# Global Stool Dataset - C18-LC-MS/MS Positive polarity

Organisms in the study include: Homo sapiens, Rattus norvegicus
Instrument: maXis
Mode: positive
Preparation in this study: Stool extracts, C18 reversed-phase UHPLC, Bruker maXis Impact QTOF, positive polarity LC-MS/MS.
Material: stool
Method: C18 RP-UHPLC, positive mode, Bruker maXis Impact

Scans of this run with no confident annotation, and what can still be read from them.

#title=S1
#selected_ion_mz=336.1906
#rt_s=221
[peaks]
197.0800 [9] C10H13O4+
196.0962 [16] C10H14NO3+
181.0934 [9]
177.1015 [53] C10H13N2O+
176.1046 [9]
166.0867 [23] C9H12NO2+
164.0670 [8] C4H10N3O4+
163.1161 [8]
136.0742 [18]
129.1011 [11] C6H13N2O+
121.0841 [7]
120.0800 [100] C8H10N+
110.0719 [9]
103.0547 [10] C8H7+
Assignment: Best ion formula, uncertain: C17H26N3O4+. Estimated probability 0.52.
Possible structures for C17H25N3O4 [M+H]+ (probability): Leu-Gly-Phe, CC(C)CC(N)C(=O)NCC(=O)NC(Cc1ccccc1)C(=O)O 12% | Phe-Gly-Leu, CC(C)CC(NC(=O)CNC(=O)C(N)Cc1ccccc1)C(=O)O 8% | Gly-Phe-Leu, CC(C)CC(NC(=O)C(Cc1ccccc1)NC(=O)CN)C(=O)O 5% | Gly-Leu-Phe, CC(C)CC(NC(=O)CN)C(=O)NC(Cc1ccccc1)C(=O)O 5% | Phe-Gly-Ile, CCC(C)C(NC(=O)CNC(=O)C(N)Cc1ccccc1)C(=O)O 4% | none of these 66%

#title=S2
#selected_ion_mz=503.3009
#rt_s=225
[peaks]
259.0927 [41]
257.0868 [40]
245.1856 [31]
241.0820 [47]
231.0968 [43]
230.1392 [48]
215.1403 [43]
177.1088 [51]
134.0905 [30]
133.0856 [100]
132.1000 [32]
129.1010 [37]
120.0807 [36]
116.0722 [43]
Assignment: Small ions: 133.0856 C6H13O3+, 120.0807 C8H10N+. Often a marker: 133.0856 (polyethylene glycol unit), 120.0807 (phenylalanine immonium); isomers are possible.

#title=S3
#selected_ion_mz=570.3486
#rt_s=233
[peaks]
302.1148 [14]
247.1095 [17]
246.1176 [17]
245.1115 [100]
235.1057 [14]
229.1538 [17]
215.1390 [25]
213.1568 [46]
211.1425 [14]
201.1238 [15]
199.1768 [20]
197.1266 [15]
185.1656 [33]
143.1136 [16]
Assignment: Not annotated.

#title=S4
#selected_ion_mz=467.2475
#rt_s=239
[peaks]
279.1684 [25] C15H23N2O3+
243.1351 [14] C14H17N3O+•
242.1457 [10]
229.1529 [10] C11H21N2O3+
207.1113 [21] C11H15N2O2+
189.0860 [13] C7H13N2O4+
183.1129 [13] C9H15N2O2+
171.0748 [20]
161.0902 [24]
144.0744 [11]
136.0751 [14] C8H10NO+
120.0807 [100] C8H10N+
116.0664 [10]
110.0697 [10]
Assignment: C22H35N4O7+; most likely C22H34N4O7 as [M+H]+. No structure assigned. A better scan would help confirm this. Estimated probability 0.74.

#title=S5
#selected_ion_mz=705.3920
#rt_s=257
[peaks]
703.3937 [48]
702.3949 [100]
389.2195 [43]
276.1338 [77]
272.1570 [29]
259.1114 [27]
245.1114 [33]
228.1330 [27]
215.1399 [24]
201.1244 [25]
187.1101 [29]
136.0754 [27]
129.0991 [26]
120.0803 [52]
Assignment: Small ions: 136.0754 C8H10NO+, 120.0803 C8H10N+. Often a marker: 136.0754 (tyrosine immonium), 120.0803 (phenylalanine immonium); isomers are possible.

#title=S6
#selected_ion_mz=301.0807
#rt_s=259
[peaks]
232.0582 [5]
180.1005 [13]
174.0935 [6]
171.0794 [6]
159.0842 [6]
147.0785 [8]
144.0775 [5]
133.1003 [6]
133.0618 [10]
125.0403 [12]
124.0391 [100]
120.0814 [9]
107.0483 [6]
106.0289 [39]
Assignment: Small ions: 124.0391 C6H6NO2+.

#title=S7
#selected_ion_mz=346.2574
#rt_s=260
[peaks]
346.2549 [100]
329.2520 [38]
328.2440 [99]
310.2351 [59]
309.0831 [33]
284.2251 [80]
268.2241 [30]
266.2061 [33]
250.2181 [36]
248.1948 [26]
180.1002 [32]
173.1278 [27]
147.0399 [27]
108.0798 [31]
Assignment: Precursor loses 2 H2O to 310.2351. Small ions: 108.0798 C7H10N+.

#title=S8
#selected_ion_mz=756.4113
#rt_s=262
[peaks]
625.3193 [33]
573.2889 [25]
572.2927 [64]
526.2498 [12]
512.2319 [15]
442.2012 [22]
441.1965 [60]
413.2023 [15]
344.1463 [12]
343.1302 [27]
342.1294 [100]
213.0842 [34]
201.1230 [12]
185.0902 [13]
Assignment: No annotation.
